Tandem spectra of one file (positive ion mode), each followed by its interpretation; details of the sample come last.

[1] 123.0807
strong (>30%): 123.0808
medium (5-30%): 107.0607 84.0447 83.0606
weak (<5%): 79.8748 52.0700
C8H11O+; most likely C8H10O as [M+H]+. No structure assigned. Retention time: 371 s.

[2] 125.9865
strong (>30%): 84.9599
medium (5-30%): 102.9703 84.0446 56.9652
Probably not a sample metabolite as such: calcium adduct ion, CaC3H4NO2+. Estimated probability 0.65. Retention time: 369 s.

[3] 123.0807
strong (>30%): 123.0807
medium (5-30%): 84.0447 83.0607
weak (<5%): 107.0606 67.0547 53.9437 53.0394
The ion is C8H11O+. This scan alone may not settle the call. Retention time: 356 s.

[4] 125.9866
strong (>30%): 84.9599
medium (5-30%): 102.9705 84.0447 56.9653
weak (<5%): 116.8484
Probably not a sample metabolite as such: calcium adduct ion, CaC3H4NO2+. Estimated probability 0.65. Retention time: 363 s.

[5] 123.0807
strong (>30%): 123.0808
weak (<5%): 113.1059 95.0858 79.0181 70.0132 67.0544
Assigned ions: 95.0858 C7H11+, 79.0181 C5H3O+, 67.0544 C5H7+. C8H11O+; most likely C8H10O as [M+H]+. No structure assigned. Estimated probability 0.86. Retention time: 373 s.
Candidates for C8H10O [M+H]+, with the chance of each: 4-Methylbenzyl alcohol, Cc1ccc(CO)cc1 33% | 2-Phenylethanol, OCCc1ccccc1 5% | 3-methylcyclohexa-1,5-diene-1-carbaldehyde, CC1C=C(C=O)C=CC1 3% | 3-methylbenzyl alcohol, Cc1cccc(CO)c1 3% | something else 56%

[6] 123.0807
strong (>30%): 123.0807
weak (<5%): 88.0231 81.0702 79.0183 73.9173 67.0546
Main product ions: 81.0702 C6H9+, 79.0183 C5H3O+, 67.0546 C5H7+. C8H11O+; most likely C8H10O as [M+H]+. No structure assigned. Estimated probability 0.86. Retention time: 357 s.
Candidates for C8H10O [M+H]+, with the chance of each: 4-Methylbenzyl alcohol, Cc1ccc(CO)cc1 34% | 2-Phenylethanol, OCCc1ccccc1 4% | 3-methylbenzyl alcohol, Cc1cccc(CO)c1 4% | something else 58%

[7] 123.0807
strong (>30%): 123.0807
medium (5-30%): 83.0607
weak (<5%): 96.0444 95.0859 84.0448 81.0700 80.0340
Tentative composition C8H11O+. Retention time: 335 s.

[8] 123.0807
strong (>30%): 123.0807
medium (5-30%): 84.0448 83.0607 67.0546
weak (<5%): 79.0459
C8H11O+; most likely C8H10O as [M+H]+. No structure assigned. Retention time: 351 s.

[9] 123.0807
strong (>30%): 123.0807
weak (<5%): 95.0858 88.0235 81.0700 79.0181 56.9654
Fragments: 95.0858 C7H11+, 81.0700 C6H9+, 79.0181 C5H3O+. C8H11O+; most likely C8H10O as [M+H]+. No structure assigned. Estimated probability 0.87. Retention time: 341 s.
Candidates for C8H10O [M+H]+, with the chance of each: 5-methylcyclohexa-1,3-diene-1-carbaldehyde, CC1C=CC=C(C=O)C1 9% | 4-Methylbenzyl alcohol, Cc1ccc(CO)cc1 4% | 3-methylbenzyl alcohol, Cc1cccc(CO)c1 4% | something else 83%

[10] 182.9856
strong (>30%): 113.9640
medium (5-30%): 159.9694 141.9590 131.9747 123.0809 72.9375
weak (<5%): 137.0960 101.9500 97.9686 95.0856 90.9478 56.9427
Reads as inorganic or metal-containing ion. Estimated probability 0.80. Retention time: 326 s.

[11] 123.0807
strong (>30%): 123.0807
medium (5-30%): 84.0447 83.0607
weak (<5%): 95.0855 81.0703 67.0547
Main product ions: 81.0703 C6H9+, 67.0547 C5H7+. The ion is C8H11O+. Retention time: 345 s.

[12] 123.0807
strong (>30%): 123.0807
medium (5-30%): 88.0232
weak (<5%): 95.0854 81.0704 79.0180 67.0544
Assigned ions: 95.0854 C7H11+, 81.0704 C6H9+, 79.0180 C5H3O+, 67.0544 C5H7+. C8H11O+; most likely C8H10O as [M+H]+. No structure assigned. Estimated probability 0.89. Retention time: 347 s.
Candidates for C8H10O [M+H]+, with the chance of each: 2-Phenylethanol, OCCc1ccccc1 37% | 4-Methylbenzyl alcohol, Cc1ccc(CO)cc1 5% | something else 58%

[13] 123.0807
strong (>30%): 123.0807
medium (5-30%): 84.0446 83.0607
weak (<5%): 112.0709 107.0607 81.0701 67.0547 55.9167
Fragments: 81.0701 C6H9+, 67.0547 C5H7+. Tentative composition C8H11O+. Retention time: 340 s.

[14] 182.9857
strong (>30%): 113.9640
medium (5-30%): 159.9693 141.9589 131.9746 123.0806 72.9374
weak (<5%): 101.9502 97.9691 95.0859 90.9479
Reads as inorganic or metal-containing ion. Estimated probability 0.80. Retention time: 331 s.

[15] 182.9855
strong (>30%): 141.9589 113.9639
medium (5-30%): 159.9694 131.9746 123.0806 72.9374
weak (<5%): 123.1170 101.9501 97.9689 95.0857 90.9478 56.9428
Reads as inorganic or metal-containing ion. Estimated probability 0.80. Retention time: 337 s.

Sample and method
Species: Homo sapiens
MS platform: Q Exactive
Study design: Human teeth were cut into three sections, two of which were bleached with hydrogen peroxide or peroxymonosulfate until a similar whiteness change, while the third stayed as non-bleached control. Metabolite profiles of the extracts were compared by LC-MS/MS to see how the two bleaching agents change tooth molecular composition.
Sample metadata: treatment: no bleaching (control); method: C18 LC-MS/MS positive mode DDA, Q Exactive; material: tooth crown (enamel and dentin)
Dataset: phase 3 300 human teeth samples
MassIVE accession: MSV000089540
